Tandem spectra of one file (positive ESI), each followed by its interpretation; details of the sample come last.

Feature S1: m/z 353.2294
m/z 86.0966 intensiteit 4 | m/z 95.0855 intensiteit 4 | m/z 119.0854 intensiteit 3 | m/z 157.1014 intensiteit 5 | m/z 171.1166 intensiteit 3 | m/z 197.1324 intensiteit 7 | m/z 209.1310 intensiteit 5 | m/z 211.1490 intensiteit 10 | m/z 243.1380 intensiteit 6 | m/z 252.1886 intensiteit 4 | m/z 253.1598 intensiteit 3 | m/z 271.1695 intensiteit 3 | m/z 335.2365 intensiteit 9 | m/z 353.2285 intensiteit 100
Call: By mass alone: 171.1166 C13H15+, 157.1014 C12H13+, 119.0854 C9H11+, 95.0855 C7H11+, 86.0966 C5H12N+. Often a marker: 86.0966 (leucine or isoleucine immonium); isomers are possible. Eluted at 245 s.

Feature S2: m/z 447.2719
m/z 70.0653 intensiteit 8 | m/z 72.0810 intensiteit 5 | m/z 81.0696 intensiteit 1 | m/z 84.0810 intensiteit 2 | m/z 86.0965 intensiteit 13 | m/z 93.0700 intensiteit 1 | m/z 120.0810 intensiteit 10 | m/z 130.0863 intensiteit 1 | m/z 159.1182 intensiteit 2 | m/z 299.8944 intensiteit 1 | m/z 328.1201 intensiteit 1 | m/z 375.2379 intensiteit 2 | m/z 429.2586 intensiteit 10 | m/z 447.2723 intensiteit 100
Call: Candidate ion formulas, none certain: C21H39N2O8+, score 0.24. By mass alone: 130.0863 C6H12NO2+, 120.0810 C8H10N+, 93.0700 C7H9+, 86.0965 C5H12N+, 84.0810 C5H10N+, 81.0696 C6H9+, 72.0810 C4H10N+, 70.0653 C4H8N+. Often a marker: 120.0810 (phenylalanine immonium), 86.0965 (leucine or isoleucine immonium), 84.0810 (lysine or pipecolate immonium); isomers are possible. Eluted at 247 s.

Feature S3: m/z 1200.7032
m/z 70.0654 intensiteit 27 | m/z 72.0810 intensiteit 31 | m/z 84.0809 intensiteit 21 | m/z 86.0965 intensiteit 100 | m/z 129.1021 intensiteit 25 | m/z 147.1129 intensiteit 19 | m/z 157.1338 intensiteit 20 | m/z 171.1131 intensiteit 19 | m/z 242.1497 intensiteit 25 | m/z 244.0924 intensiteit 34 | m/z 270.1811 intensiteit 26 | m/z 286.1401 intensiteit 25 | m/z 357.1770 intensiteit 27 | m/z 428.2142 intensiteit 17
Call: By mass alone: 171.1131 C8H15N2O2+, 157.1338 C8H17N2O+, 147.1129 C6H15N2O2+, 86.0965 C5H12N+, 84.0809 C5H10N+, 72.0810 C4H10N+, 70.0654 C4H8N+. Often a marker: 86.0965 (leucine or isoleucine immonium), 84.0809 (lysine or pipecolate immonium), 70.0654 (proline immonium); isomers are possible. Eluted at 244 s.

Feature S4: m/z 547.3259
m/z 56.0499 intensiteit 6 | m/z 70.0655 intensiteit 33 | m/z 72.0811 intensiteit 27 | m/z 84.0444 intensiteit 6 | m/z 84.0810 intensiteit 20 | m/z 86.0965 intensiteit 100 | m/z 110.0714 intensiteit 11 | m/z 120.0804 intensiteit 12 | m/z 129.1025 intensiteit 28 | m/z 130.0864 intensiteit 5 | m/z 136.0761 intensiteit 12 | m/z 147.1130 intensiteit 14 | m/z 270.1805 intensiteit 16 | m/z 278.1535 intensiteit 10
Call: By mass alone: 147.1130 C6H15N2O2+, 136.0761 C8H10NO+, 130.0864 C6H12NO2+, 120.0804 C8H10N+, 110.0714 C5H8N3+, 86.0965 C5H12N+, 84.0810 C5H10N+, 84.0444 C4H6NO+, 72.0811 C4H10N+, 70.0655 C4H8N+, 56.0499 C3H6N+. Often a marker: 86.0965 (leucine or isoleucine immonium), 84.0810 (lysine or pipecolate immonium), 70.0655 (proline immonium); isomers are possible. Eluted at 245 s.

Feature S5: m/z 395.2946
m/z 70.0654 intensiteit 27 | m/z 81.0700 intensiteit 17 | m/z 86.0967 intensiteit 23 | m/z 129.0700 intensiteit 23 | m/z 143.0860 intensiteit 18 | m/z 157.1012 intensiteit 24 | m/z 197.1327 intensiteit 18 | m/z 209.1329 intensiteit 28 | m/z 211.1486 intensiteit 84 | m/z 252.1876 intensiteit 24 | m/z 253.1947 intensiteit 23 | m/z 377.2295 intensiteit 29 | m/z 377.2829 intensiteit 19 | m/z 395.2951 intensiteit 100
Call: By mass alone: 157.1012 C12H13+, 143.0860 C11H11+, 129.0700 C10H9+, 86.0967 C5H12N+, 81.0700 C6H9+, 70.0654 C4H8N+. Often a marker: 86.0967 (leucine or isoleucine immonium), 70.0654 (proline immonium); isomers are possible. Eluted at 244 s.

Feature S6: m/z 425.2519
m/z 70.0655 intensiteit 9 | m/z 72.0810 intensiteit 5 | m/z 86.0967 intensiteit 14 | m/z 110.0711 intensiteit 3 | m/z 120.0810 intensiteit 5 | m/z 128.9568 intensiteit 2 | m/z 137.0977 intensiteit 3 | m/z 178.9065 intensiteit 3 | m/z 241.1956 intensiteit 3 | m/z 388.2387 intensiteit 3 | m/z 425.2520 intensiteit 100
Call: By mass alone: 120.0810 C8H10N+, 110.0711 C5H8N3+, 86.0967 C5H12N+, 72.0810 C4H10N+, 70.0655 C4H8N+. Often a marker: 120.0810 (phenylalanine immonium), 110.0711 (histidine immonium), 86.0967 (leucine or isoleucine immonium); isomers are possible. Eluted at 245 s.

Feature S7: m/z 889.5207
m/z 70.0655 intensiteit 79 C4H8N+ | m/z 72.0811 intensiteit 45 C4H10N+ | m/z 84.0445 intensiteit 18 C4H6NO+ | m/z 84.0811 intensiteit 32 C5H10N+ | m/z 86.0966 intensiteit 100 C5H12N+ | m/z 101.0710 intensiteit 6 C4H9N2O+ | m/z 102.0550 intensiteit 7 C4H8NO2+ | m/z 110.0715 intensiteit 18 C5H8N3+ | m/z 120.0810 intensiteit 33 C8H10N+ | m/z 129.1024 intensiteit 28 | m/z 136.0760 intensiteit 29 C8H10NO+ | m/z 199.1807 intensiteit 13 C11H23N2O+ | m/z 227.1751 intensiteit 24 C12H23N2O2+ | m/z 302.1497 intensiteit 28 C16H20N3O3+
Call: [M+H]+ of C47H68N8O9; a weak lead is CC(C)CC(N)C(=O)NC(CC(C)C)C(=O)NC(C(=O)NC(C(=O)NC(Cc1ccc(O)cc1)C(=O)N1CCCC1C(=O)NC(Cc1c[nH]c2ccccc12)C(=O)O)C(C)C)C(C)C or something close to it. Eluted at 242 s.
Ranked candidates for C47H68N8O9 [M+H]+: 60% CC(C)CC(N)C(=O)NC(CC(C)C)C(=O)NC(C(=O)NC(C(=O)NC(Cc1ccc(O)cc1)C(=O)N1CCCC1C(=O)NC(Cc1c[nH]c2ccccc12)C(=O)O)C(C)C)C(C)C; 40% other

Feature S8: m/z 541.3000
m/z 70.0656 intensiteit 51 C4H8N+ | m/z 72.0812 intensiteit 33 C4H10N+ | m/z 84.0809 intensiteit 19 C5H10N+ | m/z 86.0966 intensiteit 100 C5H12N+ | m/z 110.0714 intensiteit 8 C5H8N3+ | m/z 116.0708 intensiteit 7 C5H10NO2+ | m/z 120.0810 intensiteit 43 C8H10N+ | m/z 129.1024 intensiteit 13 | m/z 136.0758 intensiteit 7 C8H10NO+ | m/z 157.1335 intensiteit 7 C8H17N2O+ | m/z 244.0938 intensiteit 8 C9H14N3O5+ | m/z 251.1755 intensiteit 13 C14H23N2O2+ | m/z 357.1796 intensiteit 15 | m/z 541.3026 intensiteit 20 C29H41N4O6+ precursor
Call: Ion formula probably C29H41N4O6+. A better scan would help confirm this. Eluted at 242 s.

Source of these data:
Sample origin: Mus musculus
Acquired on: Q Exactive
Run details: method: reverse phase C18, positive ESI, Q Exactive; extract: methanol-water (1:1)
Dataset: ABX 3D Mouse Plates 1-16
